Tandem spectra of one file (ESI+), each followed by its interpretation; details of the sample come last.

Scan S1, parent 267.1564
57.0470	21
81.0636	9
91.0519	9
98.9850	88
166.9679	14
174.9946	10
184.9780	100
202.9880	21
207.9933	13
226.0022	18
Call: Best ion formula, uncertain: C13H24NaO4+. This ion alone may not settle the call. Much of the strong signal is not assigned to this ion. Eluted at 520 s.

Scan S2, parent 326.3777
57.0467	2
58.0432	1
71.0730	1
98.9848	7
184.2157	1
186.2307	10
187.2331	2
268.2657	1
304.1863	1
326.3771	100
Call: Best ion formula, uncertain: C22H48N+. This scan alone may not settle the call. Eluted at 536 s.

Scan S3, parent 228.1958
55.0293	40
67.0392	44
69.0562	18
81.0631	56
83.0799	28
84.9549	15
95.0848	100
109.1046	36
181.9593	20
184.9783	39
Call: Best ion formula, uncertain: C13H26NO2+. Much of the strong signal is not assigned to this ion. Eluted at 441 s.

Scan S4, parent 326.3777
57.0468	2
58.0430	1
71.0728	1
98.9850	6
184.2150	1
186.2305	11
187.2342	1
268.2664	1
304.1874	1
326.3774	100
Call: Best ion formula, uncertain: C22H48N+. This scan alone may not settle the call. Eluted at 533 s.

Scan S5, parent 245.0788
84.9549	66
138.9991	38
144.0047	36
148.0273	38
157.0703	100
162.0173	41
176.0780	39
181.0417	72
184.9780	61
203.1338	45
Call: Best ion formula, uncertain: C12H14NaO4+. This scan alone may not settle the call. Much of the strong signal is not assigned to this ion. Eluted at 460 s.

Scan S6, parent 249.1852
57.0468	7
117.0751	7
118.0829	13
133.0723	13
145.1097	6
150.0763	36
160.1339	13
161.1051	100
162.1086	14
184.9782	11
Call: Best ion formula, uncertain: C16H25O2+. This scan alone may not settle the call. Much of the strong signal is not assigned to this ion. Eluted at 515 s.

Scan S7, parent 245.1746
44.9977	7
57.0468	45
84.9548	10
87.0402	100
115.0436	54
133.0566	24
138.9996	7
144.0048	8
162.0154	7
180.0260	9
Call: Best ion formula, uncertain: C13H25O4+. Much of the strong signal is not assigned to this ion. Eluted at 524 s.

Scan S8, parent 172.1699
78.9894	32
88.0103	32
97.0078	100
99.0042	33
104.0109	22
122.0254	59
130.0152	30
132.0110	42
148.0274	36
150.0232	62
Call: Best ion formula, uncertain: C10H22NO+. Much of the strong signal is not assigned to this ion. Eluted at 458 s.

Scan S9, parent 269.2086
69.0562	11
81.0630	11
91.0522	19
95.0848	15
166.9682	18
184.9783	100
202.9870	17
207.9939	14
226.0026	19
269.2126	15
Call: Best ion formula, uncertain: C16H29O3+. This spectrum alone may not be enough to confirm it. Much of the strong signal is not assigned to this ion. Eluted at 503 s.

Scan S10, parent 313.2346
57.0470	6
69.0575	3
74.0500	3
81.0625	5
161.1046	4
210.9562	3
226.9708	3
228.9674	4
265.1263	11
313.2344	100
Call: Unassigned. Eluted at 502 s.

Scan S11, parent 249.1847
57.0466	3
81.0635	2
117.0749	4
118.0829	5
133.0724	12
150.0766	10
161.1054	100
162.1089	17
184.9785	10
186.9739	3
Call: Best ion formula, uncertain: C16H25O2+. This scan alone may not settle the call. Much of the strong signal is not assigned to this ion. Eluted at 512 s.

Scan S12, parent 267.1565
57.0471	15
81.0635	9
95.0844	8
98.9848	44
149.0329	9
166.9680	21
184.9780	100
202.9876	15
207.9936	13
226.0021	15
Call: Best ion formula, uncertain: C13H24NaO4+. This ion alone may not settle the call. Much of the strong signal is not assigned to this ion. Eluted at 525 s.

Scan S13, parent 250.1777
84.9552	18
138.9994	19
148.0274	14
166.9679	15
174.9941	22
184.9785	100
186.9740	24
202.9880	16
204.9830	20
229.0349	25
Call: Best ion formula, uncertain: C13H25NNaO2+. This ion alone may not settle the call. Much of the strong signal is not assigned to this ion. Eluted at 440 s.

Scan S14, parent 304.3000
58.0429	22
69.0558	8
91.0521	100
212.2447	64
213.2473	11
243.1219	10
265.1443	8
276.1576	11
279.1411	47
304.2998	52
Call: Composition C21H38N+; not identified further. This scan alone may not settle the call. Much of the strong signal is not assigned to this ion. Eluted at 494 s.

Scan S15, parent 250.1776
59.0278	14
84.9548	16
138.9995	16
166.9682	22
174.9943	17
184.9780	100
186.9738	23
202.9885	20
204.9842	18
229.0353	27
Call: Best ion formula, uncertain: C13H25NNaO2+. This ion alone may not settle the call. Much of the strong signal is not assigned to this ion. Eluted at 443 s.

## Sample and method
Organism or sample type: Taonia atomaria
Instrument: LCMS-qTOF
Preparation in this study: Algal surface extracted for 5 s in methanol; analysed by LC-qTOF mass spectrometry.
Run details: material: algal surface extract; extract: methanol, 5 s surface dip
Project: Taonia atomaria EMPREINTES project
